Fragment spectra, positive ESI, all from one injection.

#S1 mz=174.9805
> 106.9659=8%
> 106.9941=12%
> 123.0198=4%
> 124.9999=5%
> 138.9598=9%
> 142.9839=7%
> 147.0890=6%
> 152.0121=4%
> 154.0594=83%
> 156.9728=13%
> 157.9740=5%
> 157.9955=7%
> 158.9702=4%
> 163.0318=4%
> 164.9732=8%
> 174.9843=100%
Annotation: Reads as inorganic or metal-containing ion. A better scan would help confirm this. Estimated probability 0.69. Retention 106 s.

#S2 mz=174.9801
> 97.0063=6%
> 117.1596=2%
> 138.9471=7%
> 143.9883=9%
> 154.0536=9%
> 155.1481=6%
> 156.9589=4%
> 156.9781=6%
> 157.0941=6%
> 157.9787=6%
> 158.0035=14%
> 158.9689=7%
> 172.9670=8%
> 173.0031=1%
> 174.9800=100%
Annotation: Reads as inorganic or metal-containing ion. A better scan would help confirm this. Estimated probability 0.54. Retention 107 s.

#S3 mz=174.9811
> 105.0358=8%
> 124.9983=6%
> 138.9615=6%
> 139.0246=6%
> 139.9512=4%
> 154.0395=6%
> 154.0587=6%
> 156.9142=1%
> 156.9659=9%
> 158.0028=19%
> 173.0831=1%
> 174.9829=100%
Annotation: Reads as inorganic or metal-containing ion. A better scan would help confirm this. Estimated probability 0.74. Retention 109 s.

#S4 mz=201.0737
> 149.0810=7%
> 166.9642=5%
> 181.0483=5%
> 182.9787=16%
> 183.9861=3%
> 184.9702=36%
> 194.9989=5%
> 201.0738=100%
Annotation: Reads as inorganic or metal-containing ion. A better scan would help confirm this. Estimated probability 0.77. Retention 109 s.

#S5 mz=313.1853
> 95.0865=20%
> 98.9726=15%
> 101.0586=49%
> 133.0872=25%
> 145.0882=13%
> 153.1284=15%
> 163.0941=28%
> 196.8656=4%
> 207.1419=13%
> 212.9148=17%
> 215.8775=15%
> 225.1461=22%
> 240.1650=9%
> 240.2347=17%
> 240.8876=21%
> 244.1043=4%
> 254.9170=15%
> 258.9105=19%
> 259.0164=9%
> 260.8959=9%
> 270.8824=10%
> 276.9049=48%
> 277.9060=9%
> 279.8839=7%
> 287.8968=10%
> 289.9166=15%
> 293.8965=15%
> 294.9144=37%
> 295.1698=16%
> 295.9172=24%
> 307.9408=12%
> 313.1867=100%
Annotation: Ion formula C13H29O8+; adduct and structure open. A better scan would help confirm this. Retention 111 s.

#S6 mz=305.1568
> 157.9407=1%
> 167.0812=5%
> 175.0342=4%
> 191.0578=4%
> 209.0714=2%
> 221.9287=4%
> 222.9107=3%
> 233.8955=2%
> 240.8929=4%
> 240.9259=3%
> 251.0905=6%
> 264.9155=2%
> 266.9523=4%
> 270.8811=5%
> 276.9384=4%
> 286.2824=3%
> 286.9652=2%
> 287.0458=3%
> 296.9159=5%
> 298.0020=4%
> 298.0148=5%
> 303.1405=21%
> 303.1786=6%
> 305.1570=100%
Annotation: Ion formula probably C12H26NaO7+. This ion alone may not settle the call. Retention 111 s.

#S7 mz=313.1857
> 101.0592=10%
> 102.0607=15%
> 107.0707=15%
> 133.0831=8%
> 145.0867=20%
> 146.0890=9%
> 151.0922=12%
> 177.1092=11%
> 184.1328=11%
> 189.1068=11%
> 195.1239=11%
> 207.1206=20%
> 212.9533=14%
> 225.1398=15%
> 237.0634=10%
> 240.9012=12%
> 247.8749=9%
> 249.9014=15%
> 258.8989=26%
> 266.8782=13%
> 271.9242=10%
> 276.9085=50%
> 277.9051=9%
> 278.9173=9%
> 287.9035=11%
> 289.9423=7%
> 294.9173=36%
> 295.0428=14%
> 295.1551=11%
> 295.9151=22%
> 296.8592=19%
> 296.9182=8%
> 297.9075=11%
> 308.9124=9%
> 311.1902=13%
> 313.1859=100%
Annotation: Ion formula probably C13H29O8+. A better scan would help confirm this. Some main peaks are unassigned, so the spectrum may be mixed. Retention 112 s.

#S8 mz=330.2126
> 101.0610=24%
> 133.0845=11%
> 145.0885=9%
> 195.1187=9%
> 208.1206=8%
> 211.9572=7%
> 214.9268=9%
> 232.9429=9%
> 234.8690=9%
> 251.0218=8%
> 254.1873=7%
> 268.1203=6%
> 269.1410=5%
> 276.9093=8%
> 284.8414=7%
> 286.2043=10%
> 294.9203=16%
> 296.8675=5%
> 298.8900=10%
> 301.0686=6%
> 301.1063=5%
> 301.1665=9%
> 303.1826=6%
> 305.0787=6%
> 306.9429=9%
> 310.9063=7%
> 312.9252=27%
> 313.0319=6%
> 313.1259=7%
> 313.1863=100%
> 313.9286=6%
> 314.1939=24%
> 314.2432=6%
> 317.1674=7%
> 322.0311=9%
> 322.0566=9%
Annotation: Ion formula probably C13H32NO8+. This ion alone may not settle the call. Estimated probability 0.88. Retention 113 s.
Peaks:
- 313.1863: C13H29O8+ loss of NH3
- 133.0845: C6H13O3+
- 101.0610: C5H9O2+

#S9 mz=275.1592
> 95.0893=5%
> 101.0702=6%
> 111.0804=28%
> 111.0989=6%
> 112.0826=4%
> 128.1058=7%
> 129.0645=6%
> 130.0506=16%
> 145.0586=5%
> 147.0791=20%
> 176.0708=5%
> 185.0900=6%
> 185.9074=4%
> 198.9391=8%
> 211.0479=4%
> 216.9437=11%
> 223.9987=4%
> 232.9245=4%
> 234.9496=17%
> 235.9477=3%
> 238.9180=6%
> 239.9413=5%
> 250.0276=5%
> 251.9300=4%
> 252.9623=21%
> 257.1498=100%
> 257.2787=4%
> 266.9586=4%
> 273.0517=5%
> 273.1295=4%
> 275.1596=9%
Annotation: [M+H]+ of C12H22N2O5; best candidate, uncertain: N(2)-(3-hydroxy-3-methylhexanoyl)-glutamine, CCCC(C)(O)CC(=O)NC(CCC(N)=O)C(=O)O. Likely class: Carboxylic acids and derivatives. A better scan would help confirm this. Estimated probability 0.53. Retention 113 s.
Peaks:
- 275.1596: C12H23N2O5+ (precursor)
- 257.1498: C12H21N2O4+ loss of H2O
- 176.0708: C10H10NO2+ loss of C2H13NO3
- 147.0791: C10H11O+
- 130.0506: C5H8NO3+
- 129.0645: C5H9N2O2+
- 128.1058: C7H14NO+
- 111.0804: C7H11O+
- 101.0702: C4H9N2O+
Candidates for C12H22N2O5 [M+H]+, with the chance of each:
- N(2)-(3-hydroxy-3-methylhexanoyl)-glutamine, CCCC(C)(O)CC(=O)NC(CCC(N)=O)C(=O)O: 0.53
- none of these: 0.47

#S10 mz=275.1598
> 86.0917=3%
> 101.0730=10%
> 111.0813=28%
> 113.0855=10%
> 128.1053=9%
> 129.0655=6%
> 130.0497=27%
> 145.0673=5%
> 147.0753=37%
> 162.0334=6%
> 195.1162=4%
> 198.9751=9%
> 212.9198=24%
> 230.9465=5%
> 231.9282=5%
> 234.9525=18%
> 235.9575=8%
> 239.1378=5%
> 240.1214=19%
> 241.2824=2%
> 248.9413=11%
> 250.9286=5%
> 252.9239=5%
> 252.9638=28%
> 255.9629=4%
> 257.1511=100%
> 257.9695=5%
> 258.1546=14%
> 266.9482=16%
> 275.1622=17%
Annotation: Mass differences fit H2O to 257.1511, H2O + NH3 to 240.1214. Tentative formulas, best first: C12H23N2O5+ 0.81. Top candidate: [M+H]+ of C12H22N2O5. Assuming C12H23N2O5+: peaks explained: 257.1511 C12H21N2O4+, 240.1214 C12H18NO4+, 239.1378 C12H19N2O3+, 147.0753 C5H11N2O3+, 130.0497 C5H8NO3+, 129.0655 C5H9N2O2+, 128.1053 C7H14NO+, 111.0813 C7H11O+. Retention 114 s.

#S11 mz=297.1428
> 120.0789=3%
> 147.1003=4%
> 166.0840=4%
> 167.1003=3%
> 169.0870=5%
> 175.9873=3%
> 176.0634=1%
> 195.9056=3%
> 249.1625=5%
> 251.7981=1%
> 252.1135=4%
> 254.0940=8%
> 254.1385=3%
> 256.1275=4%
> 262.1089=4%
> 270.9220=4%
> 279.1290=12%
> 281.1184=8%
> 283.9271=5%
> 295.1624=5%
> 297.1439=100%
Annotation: Ion formula C12H22N2NaO5+; adduct and structure open. This ion alone may not settle the call. Retention 116 s.

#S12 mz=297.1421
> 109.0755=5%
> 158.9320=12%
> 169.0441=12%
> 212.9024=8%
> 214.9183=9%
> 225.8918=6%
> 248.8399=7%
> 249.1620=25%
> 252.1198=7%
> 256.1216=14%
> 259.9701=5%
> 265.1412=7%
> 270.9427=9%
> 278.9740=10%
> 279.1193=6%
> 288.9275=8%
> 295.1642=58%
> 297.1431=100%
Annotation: Ion formula C12H22N2NaO5+; adduct and structure open. This ion alone may not settle the call. Some main peaks are unassigned, so the spectrum may be mixed. Retention 120 s.

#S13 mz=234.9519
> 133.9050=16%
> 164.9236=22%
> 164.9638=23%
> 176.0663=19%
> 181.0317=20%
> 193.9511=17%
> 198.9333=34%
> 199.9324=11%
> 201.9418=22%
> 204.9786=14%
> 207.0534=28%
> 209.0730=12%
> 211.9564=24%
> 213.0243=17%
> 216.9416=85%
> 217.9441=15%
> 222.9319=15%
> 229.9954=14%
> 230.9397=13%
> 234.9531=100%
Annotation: Reads as inorganic or metal-containing ion. A better scan would help confirm this. Estimated probability 0.78. Retention 122 s.

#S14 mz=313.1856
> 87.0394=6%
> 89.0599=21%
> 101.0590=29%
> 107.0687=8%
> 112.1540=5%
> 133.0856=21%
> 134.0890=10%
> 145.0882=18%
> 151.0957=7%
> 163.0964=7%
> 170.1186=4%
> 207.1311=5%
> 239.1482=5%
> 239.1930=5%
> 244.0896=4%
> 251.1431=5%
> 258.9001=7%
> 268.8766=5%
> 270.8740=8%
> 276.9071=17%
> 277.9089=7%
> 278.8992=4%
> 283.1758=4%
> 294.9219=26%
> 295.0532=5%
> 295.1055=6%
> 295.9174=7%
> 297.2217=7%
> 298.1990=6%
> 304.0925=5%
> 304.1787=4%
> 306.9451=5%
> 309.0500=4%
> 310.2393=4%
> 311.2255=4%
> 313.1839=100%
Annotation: Ion formula probably C13H29O8+. Retention 123 s.

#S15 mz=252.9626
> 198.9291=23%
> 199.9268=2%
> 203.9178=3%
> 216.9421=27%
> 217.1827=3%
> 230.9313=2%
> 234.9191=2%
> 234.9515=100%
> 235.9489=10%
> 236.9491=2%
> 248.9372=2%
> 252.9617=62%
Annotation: Reads as inorganic or metal-containing ion. Estimated probability 0.80. Retention 126 s.

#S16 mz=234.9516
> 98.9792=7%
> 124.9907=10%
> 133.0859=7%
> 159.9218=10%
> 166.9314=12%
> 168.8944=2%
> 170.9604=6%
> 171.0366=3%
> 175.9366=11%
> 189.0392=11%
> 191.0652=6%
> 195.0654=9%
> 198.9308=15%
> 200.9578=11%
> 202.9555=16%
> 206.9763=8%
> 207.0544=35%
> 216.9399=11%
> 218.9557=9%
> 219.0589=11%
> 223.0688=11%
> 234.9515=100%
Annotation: Reads as inorganic or metal-containing ion. A better scan would help confirm this. Estimated probability 0.78. Retention 129 s.

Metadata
Species: Homo sapiens
MS platform: maXis
Preparation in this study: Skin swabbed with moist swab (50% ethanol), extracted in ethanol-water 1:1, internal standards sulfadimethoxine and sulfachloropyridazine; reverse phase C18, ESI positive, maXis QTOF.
This injection: clinical group: healthy; material: facial skin swab; extract: ethanol-water 1:1; method: C18 reverse phase, ESI positive, maXis
Dataset: Shiseido skin samples
